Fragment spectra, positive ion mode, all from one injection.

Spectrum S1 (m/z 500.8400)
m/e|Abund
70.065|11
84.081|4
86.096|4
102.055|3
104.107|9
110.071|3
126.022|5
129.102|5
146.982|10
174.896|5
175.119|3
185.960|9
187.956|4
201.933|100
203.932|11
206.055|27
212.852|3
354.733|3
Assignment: By mass alone: 104.107 C5H14NO+, 70.065 C4H8N+. RT = 0.3 min

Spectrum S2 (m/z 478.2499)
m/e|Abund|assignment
57.890|3|
65.883|4|
65.986|4|
67.101|4|
70.065|18|C4H8N+
74.060|6|C3H8NO+
84.045|6|C4H6NO+
84.081|22|C5H10N+
102.055|6|C4H8NO2+
129.102|100|C6H13N2O+
206.054|8|
212.139|5|C10H18N3O2+
230.149|33|C10H20N3O3+
249.109|5|C9H17N2O6+
380.131|19|
478.254|7|C19H36N5O9+ (precursor)
Assignment: Tentative composition C19H36N5O9+. Another ion of the same compound would help confirm this. RT = 0.4 min

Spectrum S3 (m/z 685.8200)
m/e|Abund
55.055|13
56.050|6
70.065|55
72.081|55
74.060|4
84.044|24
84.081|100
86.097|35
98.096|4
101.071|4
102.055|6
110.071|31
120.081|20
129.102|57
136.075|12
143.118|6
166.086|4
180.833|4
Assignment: By mass alone: 143.118 C7H15N2O+, 129.102 C6H13N2O+, 120.081 C8H10N+, 110.071 C5H8N3+, 102.055 C4H8NO2+, 86.097 C5H12N+, 84.081 C5H10N+, 84.044 C4H6NO+, 72.081 C4H10N+, 70.065 C4H8N+, 56.050 C3H6N+, 55.055 C4H7+. Possible markers: 120.081 (phenylalanine immonium), 110.071 (histidine immonium), 86.097 (leucine or isoleucine immonium). RT = 3.2 min

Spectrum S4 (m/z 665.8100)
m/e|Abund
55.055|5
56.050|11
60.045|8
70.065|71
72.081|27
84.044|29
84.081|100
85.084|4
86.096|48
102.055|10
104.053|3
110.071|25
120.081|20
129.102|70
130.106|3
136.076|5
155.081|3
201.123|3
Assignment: By mass alone: 136.076 C8H10NO+, 129.102 C6H13N2O+, 120.081 C8H10N+, 110.071 C5H8N3+, 102.055 C4H8NO2+, 86.096 C5H12N+, 84.081 C5H10N+, 84.044 C4H6NO+, 72.081 C4H10N+, 70.065 C4H8N+, 60.045 C2H6NO+, 56.050 C3H6N+. Possible markers: 120.081 (phenylalanine immonium), 110.071 (histidine immonium), 86.096 (leucine or isoleucine immonium). RT = 3.3 min

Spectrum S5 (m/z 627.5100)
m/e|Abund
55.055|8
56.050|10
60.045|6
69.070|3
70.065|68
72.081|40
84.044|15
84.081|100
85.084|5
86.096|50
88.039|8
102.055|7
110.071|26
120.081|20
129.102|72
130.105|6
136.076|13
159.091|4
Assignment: By mass alone: 136.076 C8H10NO+, 129.102 C6H13N2O+, 120.081 C8H10N+, 110.071 C5H8N3+, 102.055 C4H8NO2+, 88.039 C3H6NO2+, 86.096 C5H12N+, 84.081 C5H10N+, 84.044 C4H6NO+, 72.081 C4H10N+, 70.065 C4H8N+, 60.045 C2H6NO+, 56.050 C3H6N+, 55.055 C4H7+. Possible markers: 120.081 (phenylalanine immonium), 110.071 (histidine immonium), 86.096 (leucine or isoleucine immonium). Ranked ion formulas (unconfirmed): C39H67N2O4+ 0.18. RT = 3.4 min

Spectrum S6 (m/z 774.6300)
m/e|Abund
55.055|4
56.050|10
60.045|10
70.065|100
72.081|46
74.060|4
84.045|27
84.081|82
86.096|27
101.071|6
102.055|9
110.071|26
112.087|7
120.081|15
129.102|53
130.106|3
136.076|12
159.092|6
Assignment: By mass alone: 159.092 C10H11N2+, 136.076 C8H10NO+, 129.102 C6H13N2O+, 120.081 C8H10N+, 112.087 C5H10N3+, 110.071 C5H8N3+, 102.055 C4H8NO2+, 101.071 C4H9N2O+, 86.096 C5H12N+, 84.081 C5H10N+, 84.045 C4H6NO+, 72.081 C4H10N+, 70.065 C4H8N+, 60.045 C2H6NO+, 56.050 C3H6N+. Possible markers: 120.081 (phenylalanine immonium), 110.071 (histidine immonium), 86.096 (leucine or isoleucine immonium). RT = 3.4 min

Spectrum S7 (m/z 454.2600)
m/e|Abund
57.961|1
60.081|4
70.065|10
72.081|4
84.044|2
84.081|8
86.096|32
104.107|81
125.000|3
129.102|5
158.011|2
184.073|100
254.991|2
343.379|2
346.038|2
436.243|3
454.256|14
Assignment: By mass alone: 104.107 C5H14NO+, 86.096 C5H12N+, 84.081 C5H10N+, 70.065 C4H8N+. Possible markers: 104.107 (choline). RT = 3.5 min

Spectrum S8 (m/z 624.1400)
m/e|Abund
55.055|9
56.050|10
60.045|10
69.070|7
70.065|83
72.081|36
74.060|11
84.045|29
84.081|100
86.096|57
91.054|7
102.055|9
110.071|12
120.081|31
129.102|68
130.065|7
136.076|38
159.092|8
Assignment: By mass alone: 159.092 C10H11N2+, 136.076 C8H10NO+, 130.065 C9H8N+, 129.102 C6H13N2O+, 120.081 C8H10N+, 110.071 C5H8N3+, 102.055 C4H8NO2+, 91.054 C7H7+, 86.096 C5H12N+, 84.081 C5H10N+, 84.045 C4H6NO+, 74.060 C3H8NO+, 72.081 C4H10N+, 70.065 C4H8N+, 69.070 C5H9+, 60.045 C2H6NO+, 56.050 C3H6N+, 55.055 C4H7+. Possible markers: 136.076 (tyrosine immonium), 120.081 (phenylalanine immonium), 86.096 (leucine or isoleucine immonium). RT = 3.5 min

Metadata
Sample origin: Mus musculus
Mass spectrometer: Q Exactive
Material: jejunum
Method: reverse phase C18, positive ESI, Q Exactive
Extract: methanol-water (1:1)
Project: ABX 3D Mouse Plates 1-16
Tags: 3DMouse
